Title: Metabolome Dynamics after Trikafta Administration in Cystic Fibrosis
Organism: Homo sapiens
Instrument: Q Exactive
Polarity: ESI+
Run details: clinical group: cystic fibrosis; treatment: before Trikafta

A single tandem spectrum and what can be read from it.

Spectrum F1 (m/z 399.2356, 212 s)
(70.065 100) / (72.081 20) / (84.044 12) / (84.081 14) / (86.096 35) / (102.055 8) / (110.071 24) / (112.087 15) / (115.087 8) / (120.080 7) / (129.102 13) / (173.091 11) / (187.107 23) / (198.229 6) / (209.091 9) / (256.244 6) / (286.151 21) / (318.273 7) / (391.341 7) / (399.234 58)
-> Tentative composition C17H31N6O5+. Confidence 0.70.
Fragment ions: 70.065 C4H8N+ | 72.081 C4H10N+ | 84.044 C4H6NO+ | 84.081 C5H10N+ | 86.096 C5H12N+ | 102.055 C4H8NO2+ | 110.071 C5H8N3+ | 112.087 C5H10N3+ | 115.087 C5H11N2O+ | 120.080 C8H10N+ | 129.102 C6H13N2O+ | 173.091 C7H13N2O3+ | 187.107 C8H15N2O3+ | 209.091 C10H13N2O3+ | 286.151 C11H20N5O4+ | 399.234 precursor
